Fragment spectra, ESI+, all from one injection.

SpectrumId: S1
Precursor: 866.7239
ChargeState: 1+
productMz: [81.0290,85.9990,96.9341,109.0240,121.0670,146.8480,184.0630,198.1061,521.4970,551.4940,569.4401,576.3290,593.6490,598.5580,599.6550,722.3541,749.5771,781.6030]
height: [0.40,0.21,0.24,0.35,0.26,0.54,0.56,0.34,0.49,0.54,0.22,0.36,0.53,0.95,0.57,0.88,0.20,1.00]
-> Tentative composition C55H96NO6+. Some main peaks are unassigned, so the spectrum may be mixed. Observed at 38.0 min.

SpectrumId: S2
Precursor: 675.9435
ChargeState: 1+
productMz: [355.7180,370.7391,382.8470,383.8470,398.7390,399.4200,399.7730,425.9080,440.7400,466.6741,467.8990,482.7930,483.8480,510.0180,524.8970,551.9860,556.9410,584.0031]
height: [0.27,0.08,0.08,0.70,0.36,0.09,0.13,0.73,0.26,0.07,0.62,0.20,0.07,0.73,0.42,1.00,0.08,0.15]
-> Likely inorganic or metal-containing ion. Observed at 38.0 min.

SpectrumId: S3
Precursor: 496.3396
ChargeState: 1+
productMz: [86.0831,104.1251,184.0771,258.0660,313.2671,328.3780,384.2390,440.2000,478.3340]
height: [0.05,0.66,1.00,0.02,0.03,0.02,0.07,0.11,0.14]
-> Composition C24H51NO7P+; not identified further. Observed at 38.0 min.

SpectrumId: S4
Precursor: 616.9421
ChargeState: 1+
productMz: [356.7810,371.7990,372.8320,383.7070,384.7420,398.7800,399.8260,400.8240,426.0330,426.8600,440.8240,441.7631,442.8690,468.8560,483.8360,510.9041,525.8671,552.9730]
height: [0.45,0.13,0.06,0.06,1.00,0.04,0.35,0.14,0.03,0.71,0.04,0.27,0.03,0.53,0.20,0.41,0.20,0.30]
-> Likely inorganic or metal-containing ion. Observed at 38.0 min.

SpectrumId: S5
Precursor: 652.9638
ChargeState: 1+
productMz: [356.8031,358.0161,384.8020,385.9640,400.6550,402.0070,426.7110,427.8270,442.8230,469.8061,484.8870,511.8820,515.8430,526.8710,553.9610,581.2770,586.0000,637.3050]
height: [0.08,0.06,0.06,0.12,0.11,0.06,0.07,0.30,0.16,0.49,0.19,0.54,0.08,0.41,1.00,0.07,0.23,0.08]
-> Likely inorganic or metal-containing ion. Observed at 38.0 min.

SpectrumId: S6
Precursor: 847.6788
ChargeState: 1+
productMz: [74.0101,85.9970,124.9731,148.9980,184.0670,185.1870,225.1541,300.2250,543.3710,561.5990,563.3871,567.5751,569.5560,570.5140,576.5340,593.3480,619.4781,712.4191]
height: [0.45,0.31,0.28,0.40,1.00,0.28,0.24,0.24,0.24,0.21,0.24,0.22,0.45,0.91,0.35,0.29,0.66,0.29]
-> Composition C53H92NaO6+; not identified further. This ion alone may not settle the call. Observed at 38.0 min.

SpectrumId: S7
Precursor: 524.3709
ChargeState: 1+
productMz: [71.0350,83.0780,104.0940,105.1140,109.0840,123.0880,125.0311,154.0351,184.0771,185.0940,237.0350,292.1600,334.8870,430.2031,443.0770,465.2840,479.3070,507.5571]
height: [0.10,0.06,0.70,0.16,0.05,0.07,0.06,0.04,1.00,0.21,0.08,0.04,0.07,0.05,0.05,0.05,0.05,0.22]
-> Composition C26H55NO7P+; not identified further. Observed at 38.0 min.

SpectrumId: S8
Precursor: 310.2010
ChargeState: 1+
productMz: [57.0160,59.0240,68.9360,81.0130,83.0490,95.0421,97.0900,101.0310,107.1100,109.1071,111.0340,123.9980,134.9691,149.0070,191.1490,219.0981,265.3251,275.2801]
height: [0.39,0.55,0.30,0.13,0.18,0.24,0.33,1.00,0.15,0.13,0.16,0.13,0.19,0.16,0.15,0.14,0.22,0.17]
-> Tentative composition C17H28NO4+. Some main peaks are unassigned, so the spectrum may be mixed. Observed at 38.0 min.

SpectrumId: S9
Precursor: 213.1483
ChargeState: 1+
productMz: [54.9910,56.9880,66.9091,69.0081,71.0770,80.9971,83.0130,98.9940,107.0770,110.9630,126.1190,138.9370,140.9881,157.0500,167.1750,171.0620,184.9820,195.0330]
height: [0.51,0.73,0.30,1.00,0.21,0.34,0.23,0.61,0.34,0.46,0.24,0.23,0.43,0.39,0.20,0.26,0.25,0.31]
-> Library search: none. No formula scored well. Observed at 38.0 min.

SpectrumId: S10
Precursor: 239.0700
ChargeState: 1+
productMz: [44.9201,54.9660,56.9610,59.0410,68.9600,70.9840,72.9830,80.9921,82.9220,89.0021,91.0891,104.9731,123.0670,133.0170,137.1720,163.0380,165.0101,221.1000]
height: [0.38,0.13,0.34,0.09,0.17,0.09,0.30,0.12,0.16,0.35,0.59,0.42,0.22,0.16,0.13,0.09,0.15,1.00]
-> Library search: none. No formula scored well. Observed at 38.0 min.

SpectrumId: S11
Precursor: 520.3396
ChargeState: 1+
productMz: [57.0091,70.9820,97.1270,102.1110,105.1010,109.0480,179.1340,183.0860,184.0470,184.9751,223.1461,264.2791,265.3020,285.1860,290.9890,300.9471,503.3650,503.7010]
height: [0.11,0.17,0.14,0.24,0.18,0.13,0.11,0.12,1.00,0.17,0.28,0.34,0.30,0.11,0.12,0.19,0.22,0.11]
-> Tentative composition C26H51NO7P+. A better scan would help confirm this. Some main peaks are unassigned, so the spectrum may be mixed. Observed at 38.0 min.

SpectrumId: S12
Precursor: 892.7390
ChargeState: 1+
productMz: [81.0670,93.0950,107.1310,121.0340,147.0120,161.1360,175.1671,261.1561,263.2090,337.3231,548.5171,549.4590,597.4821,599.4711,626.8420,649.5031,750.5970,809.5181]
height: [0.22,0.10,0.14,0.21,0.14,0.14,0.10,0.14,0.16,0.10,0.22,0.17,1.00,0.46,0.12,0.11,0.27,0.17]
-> Composition C57H98NO6+; not identified further. Observed at 38.0 min.

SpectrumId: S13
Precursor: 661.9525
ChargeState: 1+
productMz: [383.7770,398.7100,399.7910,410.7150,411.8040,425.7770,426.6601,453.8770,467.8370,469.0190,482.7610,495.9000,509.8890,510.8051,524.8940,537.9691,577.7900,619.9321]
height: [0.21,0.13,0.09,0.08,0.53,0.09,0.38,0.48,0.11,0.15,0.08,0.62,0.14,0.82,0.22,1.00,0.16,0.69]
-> Likely inorganic or metal-containing ion. Observed at 38.0 min.

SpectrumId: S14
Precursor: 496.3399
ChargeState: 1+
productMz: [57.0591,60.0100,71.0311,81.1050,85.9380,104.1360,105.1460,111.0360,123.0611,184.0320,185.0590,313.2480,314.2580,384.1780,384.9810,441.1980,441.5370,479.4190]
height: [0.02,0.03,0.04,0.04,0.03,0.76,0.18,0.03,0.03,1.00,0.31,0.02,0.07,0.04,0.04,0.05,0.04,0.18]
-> Tentative composition C24H51NO7P+. A better scan would help confirm this. Observed at 38.0 min.

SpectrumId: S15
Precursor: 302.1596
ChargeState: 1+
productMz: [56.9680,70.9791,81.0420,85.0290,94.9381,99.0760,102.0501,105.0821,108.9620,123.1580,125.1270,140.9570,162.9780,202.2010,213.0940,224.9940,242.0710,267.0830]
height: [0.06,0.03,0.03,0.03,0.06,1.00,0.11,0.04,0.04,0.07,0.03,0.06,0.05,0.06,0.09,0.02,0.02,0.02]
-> Composition C14H24NO6+; not identified further. A better scan would help confirm this. Some main peaks are unassigned, so the spectrum may be mixed. Observed at 38.0 min.

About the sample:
Organism: Homo sapiens
Mass spectrometer: Orbitrap Eclipse
This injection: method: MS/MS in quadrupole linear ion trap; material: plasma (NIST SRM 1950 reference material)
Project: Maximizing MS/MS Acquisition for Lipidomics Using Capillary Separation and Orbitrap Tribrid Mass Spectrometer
Keywords: lipidomics, nanoLC, tribrid instrument
Repository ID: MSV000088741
